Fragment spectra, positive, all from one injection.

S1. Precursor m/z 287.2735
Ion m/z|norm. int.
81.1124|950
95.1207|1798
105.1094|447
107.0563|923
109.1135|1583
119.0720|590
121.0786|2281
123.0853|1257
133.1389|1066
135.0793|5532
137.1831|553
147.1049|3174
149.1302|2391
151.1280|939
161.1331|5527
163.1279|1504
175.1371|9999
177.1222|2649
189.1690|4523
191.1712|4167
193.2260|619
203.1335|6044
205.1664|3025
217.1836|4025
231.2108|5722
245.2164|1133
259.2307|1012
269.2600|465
Ion formula C21H35+; adduct and structure open. This scan alone may not settle the call. Much of the strong signal is not assigned to this ion. tR 1758 s.

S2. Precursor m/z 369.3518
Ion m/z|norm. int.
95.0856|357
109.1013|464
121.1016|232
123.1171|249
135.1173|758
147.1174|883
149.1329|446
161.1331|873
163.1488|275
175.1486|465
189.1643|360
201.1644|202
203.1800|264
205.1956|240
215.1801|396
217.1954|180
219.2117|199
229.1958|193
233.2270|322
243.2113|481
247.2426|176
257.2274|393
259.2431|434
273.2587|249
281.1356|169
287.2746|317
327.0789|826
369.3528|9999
Tentatively Cholesterol, CC(C)CCCC(C)C1CCC2C3CC=C4CC(O)CCC4(C)C3CCC12C (C27H46O, [M+H-H2O]+). Likely class: Steroids and steroid derivatives. (p = 0.60). tR 1793 s.
Fragment ions: 369.3528: precursor; 287.2746: C21H35+ loss of C6H10; 273.2587: C20H33+ loss of C7H12; 259.2431: C19H31+; 257.2274: C19H29+; 247.2426: C18H31+; 243.2113: C18H27+; 233.2270: C17H29+; 229.1958: C17H25+; 219.2117: C16H27+; 217.1954: C16H25+; 215.1801: C16H23+; 205.1956: C15H25+; 203.1800: C15H23+; 201.1644: C15H21+; 189.1643: C14H21+; 175.1486: C13H19+; 163.1488: C12H19+; 161.1331: C12H17+; 149.1329: C11H17+; 147.1174: C11H15+; 135.1173: C10H15+; 123.1171: C9H15+; 121.1016: C9H13+; 109.1013: C8H13+; 95.0856: C7H11+
Ranked candidates for C27H46O [M+H-H2O]+: Cholesterol, CC(C)CCCC(C)C1CCC2C3CC=C4CC(O)CCC4(C)C3CCC12C 60%; none of these 40%

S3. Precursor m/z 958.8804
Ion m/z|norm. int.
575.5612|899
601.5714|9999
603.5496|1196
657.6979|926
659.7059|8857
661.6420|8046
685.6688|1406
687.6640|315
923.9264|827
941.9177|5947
Ion formula C61H116NO6+; adduct and structure open. This scan alone may not settle the call. tR 1769 s.

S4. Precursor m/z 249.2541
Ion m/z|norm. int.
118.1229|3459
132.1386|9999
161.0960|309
Low-mass fragments fit 132.1386 C7H18NO+, 118.1229 C6H16NO+. tR 1792 s.

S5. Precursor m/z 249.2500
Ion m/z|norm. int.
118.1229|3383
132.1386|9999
Not annotated. tR 1781 s.

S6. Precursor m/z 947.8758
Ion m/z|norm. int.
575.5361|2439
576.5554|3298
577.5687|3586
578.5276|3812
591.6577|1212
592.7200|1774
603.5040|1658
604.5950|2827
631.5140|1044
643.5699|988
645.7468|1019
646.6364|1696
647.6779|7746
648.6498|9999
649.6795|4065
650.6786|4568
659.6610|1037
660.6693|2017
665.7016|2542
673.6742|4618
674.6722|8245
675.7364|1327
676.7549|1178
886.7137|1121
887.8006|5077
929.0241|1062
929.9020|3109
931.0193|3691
Ion formula probably C59H115N2O6+. This scan alone may not settle the call. tR 1771 s.

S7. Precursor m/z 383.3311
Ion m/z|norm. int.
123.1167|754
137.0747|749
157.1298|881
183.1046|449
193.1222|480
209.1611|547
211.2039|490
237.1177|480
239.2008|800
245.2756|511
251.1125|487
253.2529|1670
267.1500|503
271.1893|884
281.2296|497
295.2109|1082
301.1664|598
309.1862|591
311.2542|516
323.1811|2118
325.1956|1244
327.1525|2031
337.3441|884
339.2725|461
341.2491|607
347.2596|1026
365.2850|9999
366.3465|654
Ion formula probably C27H43O+. This scan alone may not settle the call. tR 1794 s.

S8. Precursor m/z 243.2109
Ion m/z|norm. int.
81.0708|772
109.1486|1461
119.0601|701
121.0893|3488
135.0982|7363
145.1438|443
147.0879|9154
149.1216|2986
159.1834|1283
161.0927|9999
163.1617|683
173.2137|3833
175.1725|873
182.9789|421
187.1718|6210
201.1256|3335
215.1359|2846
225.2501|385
Ion formula C18H27+; adduct and structure open. This scan alone may not settle the call. Much of the strong signal is not assigned to this ion. tR 1756 s.

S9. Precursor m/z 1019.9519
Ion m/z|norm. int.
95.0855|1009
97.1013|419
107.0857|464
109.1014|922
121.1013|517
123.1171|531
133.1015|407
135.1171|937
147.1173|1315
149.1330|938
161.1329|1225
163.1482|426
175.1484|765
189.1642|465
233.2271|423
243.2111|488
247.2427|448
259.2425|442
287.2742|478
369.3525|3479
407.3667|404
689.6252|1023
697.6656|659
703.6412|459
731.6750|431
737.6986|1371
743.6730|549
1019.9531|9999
Ion C72H123O2+, likely [M+H]+ of C72H122O2; structure open. This scan alone may not settle the call. (p = 0.71). tR 1755 s.
Fragment ions: 1019.9531: precursor; 743.6730: C52H87O2+; 737.6986: C54H89+; 731.6750: C51H87O2+; 703.6412: C49H83O2+; 697.6656: C51H85+; 689.6252: C48H81O2+; 407.3667: C30H47+; 369.3525: C27H45+; 287.2742: C21H35+; 259.2425: C19H31+; 247.2427: C18H31+; 243.2111: C18H27+; 233.2271: C17H29+; 189.1642: C14H21+; 175.1484: C13H19+; 163.1482: C12H19+; 161.1329: C12H17+; 149.1330: C11H17+; 147.1173: C11H15+; 135.1171: C10H15+; 133.1015: C10H13+; 123.1171: C9H15+; 121.1013: C9H13+; 109.1014: C8H13+; 107.0857: C8H11+; 97.1013: C7H13+; 95.0855: C7H11+
Ranked candidates for C72H122O2 [M+H]+: CC(C)CCCC(C)C1CCC2C3CC=C4CC(CCCCCCCCC=CCCCCCCCC(=O)OC5CCC6(C)C(=CCC7C6CCC6(C)C(C(C)CCCC(C)C)CCC76)C5)CCC4(C)C3CCC12C 25%; none of these 75%

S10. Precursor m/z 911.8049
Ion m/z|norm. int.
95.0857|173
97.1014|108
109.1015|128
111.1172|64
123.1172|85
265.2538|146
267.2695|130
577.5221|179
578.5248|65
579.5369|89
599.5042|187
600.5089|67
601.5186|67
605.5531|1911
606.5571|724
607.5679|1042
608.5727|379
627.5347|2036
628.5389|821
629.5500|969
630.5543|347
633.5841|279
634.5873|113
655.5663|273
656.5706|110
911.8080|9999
Ion C57H108NaO6+, likely [M+Na]+ of C57H108O6; structure open. Likely class: Glycerolipids. (p = 0.87). tR 1764 s.
Fragment ions: 911.8080: precursor; 655.5663: C41H76NaO4+; 633.5841: C41H77O4+; 627.5347: C39H72NaO4+; 607.5679: C39H75O4+; 605.5531: C39H73O4+; 599.5042: C37H68NaO4+; 579.5369: C37H71O4+; 577.5221: C37H69O4+; 267.2695: C18H35O+; 265.2538: C18H33O+; 123.1172: C9H15+; 109.1015: C8H13+; 97.1014: C7H13+; 95.0857: C7H11+

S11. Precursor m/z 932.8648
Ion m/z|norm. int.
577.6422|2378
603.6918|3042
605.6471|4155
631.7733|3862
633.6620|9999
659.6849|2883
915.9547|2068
Ion formula probably C59H114NO6+. This scan alone may not settle the call. tR 1763 s.

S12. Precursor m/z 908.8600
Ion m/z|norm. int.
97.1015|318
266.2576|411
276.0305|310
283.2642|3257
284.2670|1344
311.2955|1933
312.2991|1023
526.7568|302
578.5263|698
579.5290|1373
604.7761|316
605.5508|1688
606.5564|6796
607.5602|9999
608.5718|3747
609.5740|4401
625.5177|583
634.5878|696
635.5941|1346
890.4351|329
Ion formula C57H114NO6+; adduct and structure open. This scan alone may not settle the call. tR 1774 s.

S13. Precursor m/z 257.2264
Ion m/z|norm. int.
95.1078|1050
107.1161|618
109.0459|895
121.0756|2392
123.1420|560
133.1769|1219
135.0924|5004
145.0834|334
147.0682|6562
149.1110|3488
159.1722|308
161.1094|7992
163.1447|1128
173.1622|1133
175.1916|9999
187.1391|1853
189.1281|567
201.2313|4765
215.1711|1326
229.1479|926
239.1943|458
Ion formula C19H29+; adduct and structure open. This scan alone may not settle the call. Much of the strong signal is not assigned to this ion. tR 1758 s.

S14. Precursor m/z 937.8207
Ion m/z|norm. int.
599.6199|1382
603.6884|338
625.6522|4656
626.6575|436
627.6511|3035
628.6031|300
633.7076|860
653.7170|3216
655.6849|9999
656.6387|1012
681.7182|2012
Ion formula C59H110NaO6+; adduct and structure open. This scan alone may not settle the call. tR 1765 s.

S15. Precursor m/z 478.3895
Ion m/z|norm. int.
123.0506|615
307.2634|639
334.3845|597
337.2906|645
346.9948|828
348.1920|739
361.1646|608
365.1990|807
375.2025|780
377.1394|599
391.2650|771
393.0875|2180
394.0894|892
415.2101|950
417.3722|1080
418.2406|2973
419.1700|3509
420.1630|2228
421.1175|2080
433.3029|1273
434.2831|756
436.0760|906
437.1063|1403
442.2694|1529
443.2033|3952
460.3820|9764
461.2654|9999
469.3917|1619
Ion formula probably C29H52NO4+. tR 1780 s.

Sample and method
MS platform: LTQ Velos ETD
Method: LC-MS/MS lipidomics positive mode
Run type: pooled QC
Project: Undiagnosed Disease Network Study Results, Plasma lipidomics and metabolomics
